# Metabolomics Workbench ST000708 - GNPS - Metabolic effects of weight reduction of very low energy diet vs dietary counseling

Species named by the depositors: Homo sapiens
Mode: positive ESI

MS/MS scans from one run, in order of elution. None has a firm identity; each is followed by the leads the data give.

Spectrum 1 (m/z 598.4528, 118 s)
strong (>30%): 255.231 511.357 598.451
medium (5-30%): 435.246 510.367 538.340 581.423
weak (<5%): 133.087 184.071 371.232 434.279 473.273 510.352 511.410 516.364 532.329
Formula candidates: C36H60N3O4+ 0.25. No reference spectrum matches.

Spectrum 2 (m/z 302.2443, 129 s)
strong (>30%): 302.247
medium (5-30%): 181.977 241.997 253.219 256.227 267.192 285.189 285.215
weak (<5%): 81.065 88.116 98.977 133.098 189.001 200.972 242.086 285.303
Composition C18H33NNaO+; not identified further. Another ion of the same compound would help confirm this.

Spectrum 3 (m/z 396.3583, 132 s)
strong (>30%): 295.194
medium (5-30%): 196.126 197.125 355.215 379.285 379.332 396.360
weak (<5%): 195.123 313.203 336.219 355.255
Best ion formula, uncertain: C21H48NO5+. The selected precursor is its M+2 isotope peak.

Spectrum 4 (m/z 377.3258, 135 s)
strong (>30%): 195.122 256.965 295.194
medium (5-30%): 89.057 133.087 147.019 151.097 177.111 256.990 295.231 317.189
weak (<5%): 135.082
C21H45O5+; most likely C21H44O5 as [M+H]+. No structure assigned.

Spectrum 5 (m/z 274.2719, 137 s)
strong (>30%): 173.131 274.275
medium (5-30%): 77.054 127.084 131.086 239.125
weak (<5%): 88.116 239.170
Best ion formula, uncertain: C16H36NO2+. This scan alone may not settle the call.

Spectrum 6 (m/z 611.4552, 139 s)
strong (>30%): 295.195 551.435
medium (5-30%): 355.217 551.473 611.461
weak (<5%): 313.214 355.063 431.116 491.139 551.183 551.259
Neutral losses: C2H4O2 to 551.435. Formula candidates: C32H69O6P2+ 0.36. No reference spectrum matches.

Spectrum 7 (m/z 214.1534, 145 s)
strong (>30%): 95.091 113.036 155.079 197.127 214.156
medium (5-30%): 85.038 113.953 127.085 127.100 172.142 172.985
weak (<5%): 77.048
Best ion formula, uncertain: C10H20N3O2+. This spectrum alone may not be enough to confirm it.

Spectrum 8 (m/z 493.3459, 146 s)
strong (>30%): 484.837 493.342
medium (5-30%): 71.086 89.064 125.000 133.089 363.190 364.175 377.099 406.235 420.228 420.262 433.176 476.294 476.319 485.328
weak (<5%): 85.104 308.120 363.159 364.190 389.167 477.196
Neutral losses: NH3 to 476.319. Fragments with one fitting formula: 71.086 C5H11+. No formula scored well. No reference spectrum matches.

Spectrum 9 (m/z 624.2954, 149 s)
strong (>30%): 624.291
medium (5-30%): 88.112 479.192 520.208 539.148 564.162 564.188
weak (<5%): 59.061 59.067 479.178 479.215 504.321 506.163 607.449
Fragments with one fitting formula: 88.112 C5H14N+, 59.061 C2H7N2+. No formula scored well. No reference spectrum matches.

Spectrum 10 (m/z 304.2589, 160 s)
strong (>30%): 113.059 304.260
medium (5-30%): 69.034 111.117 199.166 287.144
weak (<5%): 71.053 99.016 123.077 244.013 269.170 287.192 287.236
Best ion formula, uncertain: C18H35NNaO+. Another ion of the same compound would help confirm this.

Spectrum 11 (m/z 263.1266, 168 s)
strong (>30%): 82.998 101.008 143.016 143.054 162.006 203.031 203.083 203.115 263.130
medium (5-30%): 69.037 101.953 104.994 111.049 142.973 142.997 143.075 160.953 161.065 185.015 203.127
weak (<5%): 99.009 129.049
Fragments with one fitting formula: 99.009 C4H3O3+. No formula scored well. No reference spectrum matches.

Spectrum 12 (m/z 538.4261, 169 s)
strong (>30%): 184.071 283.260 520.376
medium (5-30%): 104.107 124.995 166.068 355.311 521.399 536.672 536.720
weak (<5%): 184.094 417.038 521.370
Neutral losses: NH3 to 521.399. Fragments with one fitting formula: 104.107 C5H14NO+. No formula scored well. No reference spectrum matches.

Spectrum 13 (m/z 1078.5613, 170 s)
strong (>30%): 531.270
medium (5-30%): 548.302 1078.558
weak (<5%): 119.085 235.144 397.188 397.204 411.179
Best ion formula, uncertain: C66H80NO12+. Another ion of the same compound would help confirm this. Much of the strong signal is not assigned to this ion.

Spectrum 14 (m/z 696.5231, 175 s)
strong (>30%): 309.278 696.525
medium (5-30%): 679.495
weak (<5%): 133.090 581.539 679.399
Tentatively CCCCCCCCC=CCCCCCCCC(=O)OCCOCCOCCOCCOCCOCCOCCOCCOCCO or a related isomer (C36H70O11, [M+NH4]+). Class: Fatty Acyls.
Ranked candidates for C36H70O11 [M+NH4]+: CCCCCCCCC=CCCCCCCCC(=O)OCCOCCOCCOCCOCCOCCOCCOCCOCCO (0.63); none of these (0.37)
Fragment ions: 309.278: C20H37O2+; 679.495: C36H71O11+ (loss of NH3); 696.525: C36H74NO11+ (precursor)

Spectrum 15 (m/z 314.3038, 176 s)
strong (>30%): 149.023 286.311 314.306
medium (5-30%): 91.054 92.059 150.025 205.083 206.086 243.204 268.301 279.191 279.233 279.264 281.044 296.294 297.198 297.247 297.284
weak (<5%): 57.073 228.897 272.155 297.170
C19H40NO2+; most likely C19H39NO2 as [M+H]+. No structure assigned.

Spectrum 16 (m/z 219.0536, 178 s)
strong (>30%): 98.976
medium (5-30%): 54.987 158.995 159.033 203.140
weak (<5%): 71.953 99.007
Reads as metal adduct ion.

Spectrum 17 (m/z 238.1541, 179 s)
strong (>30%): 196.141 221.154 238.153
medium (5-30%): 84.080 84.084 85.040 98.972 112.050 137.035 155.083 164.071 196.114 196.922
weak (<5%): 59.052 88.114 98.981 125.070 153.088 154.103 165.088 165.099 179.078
Fragments with one fitting formula: 85.040 C3H5N2O+, 84.080 C5H10N+. No formula scored well. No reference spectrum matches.

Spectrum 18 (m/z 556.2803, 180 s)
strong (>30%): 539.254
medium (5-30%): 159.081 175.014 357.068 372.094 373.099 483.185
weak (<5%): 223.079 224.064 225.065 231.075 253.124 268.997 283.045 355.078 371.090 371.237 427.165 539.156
Neutral losses: NH3 to 539.254. No formula scored well. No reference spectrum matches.

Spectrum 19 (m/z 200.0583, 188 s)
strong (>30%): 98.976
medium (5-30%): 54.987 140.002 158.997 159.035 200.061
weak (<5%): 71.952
Likely calcium adduct ion: CaC7H14NO3+.

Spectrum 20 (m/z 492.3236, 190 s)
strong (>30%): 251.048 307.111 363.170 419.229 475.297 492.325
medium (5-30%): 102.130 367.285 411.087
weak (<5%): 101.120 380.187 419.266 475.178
Best ion formula, uncertain: C28H47NO4P+. This spectrum alone may not be enough to confirm it.
Ranked candidates for C28H43O4P [M+NH4]+: bis(2,4-ditert-butylphenyl) hydrogen phosphate, CC(C)(C)c1ccc(OP(=O)(O)Oc2ccc(C(C)(C)C)cc2C(C)(C)C)c(C(C)(C)C)c1 (0.15); bis(2,6-ditert-butylphenyl) hydrogen phosphate, CC(C)(C)c1cccc(C(C)(C)C)c1OP(=O)(O)Oc1c(C(C)(C)C)cccc1C(C)(C)C (0.04); none of these (0.81)
Fragment ions: 307.111: C16H20O4P+; 475.297: C28H44O4P+ (loss of NH3); 492.325: C28H47NO4P+ (precursor)

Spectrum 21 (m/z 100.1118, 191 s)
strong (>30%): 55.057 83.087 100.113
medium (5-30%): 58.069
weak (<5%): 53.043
Composition C6H14N+; not identified further.

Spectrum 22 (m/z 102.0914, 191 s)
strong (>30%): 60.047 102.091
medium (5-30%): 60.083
Best ion formula, uncertain: C5H12NO+.
